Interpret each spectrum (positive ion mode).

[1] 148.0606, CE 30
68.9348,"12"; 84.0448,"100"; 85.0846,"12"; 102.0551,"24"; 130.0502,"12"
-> Neutral losses: H2O to 130.0502, CH2O2 to 102.0551, CH2O2 + H2O to 84.0448. [M+H]+ of C5H9NO4; probably glutamic acid, NC(CCC(=O)O)C(=O)O or a near isomer. Class: Carboxylic acids and derivatives. Retention 12.7 min.
Structure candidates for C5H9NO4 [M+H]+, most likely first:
glutamic acid, NC(CCC(=O)O)C(=O)O: 0.36
something else: 0.64

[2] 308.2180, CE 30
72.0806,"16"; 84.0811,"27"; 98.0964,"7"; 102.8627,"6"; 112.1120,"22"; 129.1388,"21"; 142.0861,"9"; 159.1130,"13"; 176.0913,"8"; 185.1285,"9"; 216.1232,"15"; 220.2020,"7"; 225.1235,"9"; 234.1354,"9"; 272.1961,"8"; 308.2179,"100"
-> Neutral losses: 2 H2O to 272.1961. C13H30N3O5+; most likely C13H29N3O5 as [M+H]+. No structure assigned. Class: Organooxygen compounds. Retention 12.7 min.
Structure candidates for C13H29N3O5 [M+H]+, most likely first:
NCCCNCCCCNCC(=O)C(O)C(O)C(O)CO (in silico): 0.13
NCCCNCCCCNCC1(O)OCC(O)C(O)C1O (in silico): 0.05
something else: 0.82

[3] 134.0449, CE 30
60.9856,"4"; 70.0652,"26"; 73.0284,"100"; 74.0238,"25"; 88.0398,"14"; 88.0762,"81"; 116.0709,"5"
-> Peaks explained: 88.0398 C3H6NO2+, 74.0238 C2H4NO2+, 73.0284 C3H5O2+. Tentatively Aspartic acid, NC(CC(=O)O)C(=O)O (C4H7NO4, [M+H]+). Class: Carboxylic acids and derivatives. The spectrum may be mixed. Retention 12.7 min.
Structure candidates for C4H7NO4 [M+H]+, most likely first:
Aspartic acid, NC(CC(=O)O)C(=O)O: 0.63
something else: 0.37

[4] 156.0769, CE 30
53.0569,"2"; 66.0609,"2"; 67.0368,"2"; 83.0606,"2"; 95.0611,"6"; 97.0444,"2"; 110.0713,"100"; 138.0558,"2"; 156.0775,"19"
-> Neutral losses: CH2O2 to 110.0713. Main product ions: 110.0713 C5H8N3+, 95.0611 C5H7N2+. Likely histidine, NC(Cc1c[nH]cn1)C(=O)O (C6H9N3O2, [M+H]+). Class: Carboxylic acids and derivatives. Retention 12.7 min.
Structure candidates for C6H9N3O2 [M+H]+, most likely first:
histidine, NC(Cc1c[nH]cn1)C(=O)O: 0.89
something else: 0.11

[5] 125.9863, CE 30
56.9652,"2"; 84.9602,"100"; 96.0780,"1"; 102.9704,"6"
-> Likely calcium adduct ion: CaC3H4NO2+. Retention 12.7 min.

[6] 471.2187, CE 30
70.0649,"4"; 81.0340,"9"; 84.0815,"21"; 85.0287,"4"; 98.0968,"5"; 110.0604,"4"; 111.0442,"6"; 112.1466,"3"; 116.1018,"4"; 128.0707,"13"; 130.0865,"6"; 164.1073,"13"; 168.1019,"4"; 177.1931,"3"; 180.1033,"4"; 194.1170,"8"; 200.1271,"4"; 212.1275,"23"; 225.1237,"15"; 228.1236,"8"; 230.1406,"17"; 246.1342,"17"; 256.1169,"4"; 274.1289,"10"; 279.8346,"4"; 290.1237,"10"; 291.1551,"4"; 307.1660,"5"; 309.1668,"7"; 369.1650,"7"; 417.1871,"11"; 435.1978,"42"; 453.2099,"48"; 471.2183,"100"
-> Neutral losses: 2 H2O to 435.1978, 3 H2O to 417.1871, C6H10O5 to 309.1668. Fragment formulas: 435.1978 C18H31N2O10+, 212.1275 C11H18NO3+. The ion is C18H35N2O12+. Retention 12.8 min.

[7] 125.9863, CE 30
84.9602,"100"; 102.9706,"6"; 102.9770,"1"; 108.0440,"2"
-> Likely calcium adduct ion: CaC3H4NO2+. Retention 12.8 min.

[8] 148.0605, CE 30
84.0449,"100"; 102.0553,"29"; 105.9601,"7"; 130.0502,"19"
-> Neutral losses: H2O to 130.0502, CH2O2 to 102.0553, CH2O2 + H2O to 84.0449. [M+H]+ of C5H9NO4; probably glutamic acid, NC(CCC(=O)O)C(=O)O or a near isomer. Class: Carboxylic acids and derivatives. Retention 12.8 min.
Structure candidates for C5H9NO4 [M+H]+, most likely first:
glutamic acid, NC(CCC(=O)O)C(=O)O: 0.36
something else: 0.64

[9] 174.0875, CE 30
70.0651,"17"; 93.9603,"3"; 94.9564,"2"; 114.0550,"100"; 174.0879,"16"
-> Main product ions: 114.0550 C5H8NO2+, 70.0651 C4H8N+. C6H12N3O3+; most likely C6H11N3O3 as [M+H]+. No structure assigned. Retention 12.8 min.
Structure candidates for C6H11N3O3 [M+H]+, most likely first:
2-oxoarginine, N=C(N)NCCCC(=O)C(=O)O: 0.12
2-(2-oxo-1,3-oxazolidin-3-yl)propanehydrazide, CC(C(=O)NN)N1CCOC1=O: 0.03
something else: 0.85

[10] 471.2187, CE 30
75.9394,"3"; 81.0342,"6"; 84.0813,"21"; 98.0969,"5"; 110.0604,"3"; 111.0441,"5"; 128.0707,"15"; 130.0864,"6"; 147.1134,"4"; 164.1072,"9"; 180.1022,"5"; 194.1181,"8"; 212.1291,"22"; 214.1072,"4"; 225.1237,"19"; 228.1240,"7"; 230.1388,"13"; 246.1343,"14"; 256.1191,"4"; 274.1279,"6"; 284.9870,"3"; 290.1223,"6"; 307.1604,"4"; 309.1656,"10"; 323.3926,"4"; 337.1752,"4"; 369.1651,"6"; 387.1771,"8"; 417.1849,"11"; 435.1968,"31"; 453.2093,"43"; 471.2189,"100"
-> Neutral losses: H2O to 453.2093, 2 H2O to 435.1968, C6H10O5 to 309.1656. [M+H]+ of C18H34N2O12; a weak lead is O=C(O)C(CCCCNCC(=O)C(O)C(O)C(O)CO)NCC(=O)C(O)C(O)C(O)CO or something close to it. Retention 12.8 min.
Structure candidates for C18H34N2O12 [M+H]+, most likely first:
O=C(O)C(CCCCNCC(=O)C(O)C(O)C(O)CO)NCC(=O)C(O)C(O)C(O)CO: 0.19
NC(CCCCNCC1(O)OCC(O)C(OC2OC(CO)C(O)C(O)C2O)C1O)C(=O)O: 0.12
NC(CCCCNCC(=O)C(O)C(OC1OC(CO)C(O)C(O)C1O)C(O)CO)C(=O)O: 0.08
something else: 0.61

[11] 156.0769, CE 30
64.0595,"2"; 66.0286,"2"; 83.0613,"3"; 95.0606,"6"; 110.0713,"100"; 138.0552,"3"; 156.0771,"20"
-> Neutral losses: CH2O2 to 110.0713. Peaks explained: 110.0713 C5H8N3+, 95.0606 C5H7N2+. Likely histidine, NC(Cc1c[nH]cn1)C(=O)O (C6H9N3O2, [M+H]+). Retention 12.9 min.
Structure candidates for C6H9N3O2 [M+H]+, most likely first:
histidine, NC(Cc1c[nH]cn1)C(=O)O: 0.90
something else: 0.10

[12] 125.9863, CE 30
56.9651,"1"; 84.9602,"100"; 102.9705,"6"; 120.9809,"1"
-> Likely calcium adduct ion: CaC3H4NO2+. Retention 12.9 min.

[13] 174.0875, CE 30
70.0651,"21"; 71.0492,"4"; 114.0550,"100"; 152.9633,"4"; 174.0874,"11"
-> Peaks explained: 114.0550 C5H8NO2+, 71.0492 C4H7O+, 70.0651 C4H8N+. Tentatively 2-oxoarginine, N=C(N)NCCCC(=O)C(=O)O (C6H11N3O3, [M+H]+). Class: Carboxylic acids and derivatives. Retention 12.9 min.
Structure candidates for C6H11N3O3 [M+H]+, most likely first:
2-oxoarginine, N=C(N)NCCCC(=O)C(=O)O: 0.69
something else: 0.31

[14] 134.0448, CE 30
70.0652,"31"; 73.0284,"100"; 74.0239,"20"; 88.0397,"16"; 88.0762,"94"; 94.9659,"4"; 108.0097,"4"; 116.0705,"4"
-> Main product ions: 74.0239 C2H4NO2+, 73.0284 C3H5O2+. Tentatively Aspartic acid, NC(CC(=O)O)C(=O)O (C4H7NO4, [M+H]+). Class: Carboxylic acids and derivatives. The spectrum may be mixed. Retention 12.9 min.
Structure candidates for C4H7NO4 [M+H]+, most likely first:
Aspartic acid, NC(CC(=O)O)C(=O)O: 0.63
something else: 0.37

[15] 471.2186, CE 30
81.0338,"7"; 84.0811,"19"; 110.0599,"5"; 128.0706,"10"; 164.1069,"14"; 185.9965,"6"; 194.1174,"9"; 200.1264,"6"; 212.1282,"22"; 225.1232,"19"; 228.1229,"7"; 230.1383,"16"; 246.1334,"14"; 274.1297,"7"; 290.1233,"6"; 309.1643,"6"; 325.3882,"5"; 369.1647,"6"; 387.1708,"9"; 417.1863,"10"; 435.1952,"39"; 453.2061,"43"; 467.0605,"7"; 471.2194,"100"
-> Neutral losses: 3 H2O to 417.1863. Peaks explained: 230.1383 C11H20NO4+, 225.1232 C11H17N2O3+, 212.1282 C11H18NO3+, 84.0811 C5H10N+. The ion is C18H35N2O12+. Retention 12.9 min.

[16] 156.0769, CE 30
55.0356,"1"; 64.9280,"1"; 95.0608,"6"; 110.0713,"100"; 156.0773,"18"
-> Neutral losses: CH2O2 to 110.0713. [M+H]+ of C6H9N3O2; a weak lead is histidine, NC(Cc1c[nH]cn1)C(=O)O or something close to it. Retention 12.9 min.
Structure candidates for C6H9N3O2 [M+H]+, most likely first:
histidine, NC(Cc1c[nH]cn1)C(=O)O: 0.41
3-(1-Pyrazolyl)-alanine, NC(Cn1cccn1)C(=O)O: 0.03
Cc1ncc(N)n1CC(=O)O (in silico): 0.03
something else: 0.53

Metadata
Acquired on: Thermo Q Exactive HF hybrid Orbitrap
Study design: Mice of the genetically resistant CBA/J strain were switched for two days to a free L-amino acid diet, a casein diet or vivarium chow, without infection. Small intestinal content metabolomics asks how dietary amino acids change the gut metabolome that supports Salmonella Typhimurium colonization.
Sample: run type: pooled QC; chromatography: HILIC; XBridge BEH Amide (100 x 2.1mm,2.5um); material: Feces
Study: Short-term alterations in dietary amino acids override host genetic susceptibility and reveal mechanisms of Salmonella Typhimurium small intestine colonization
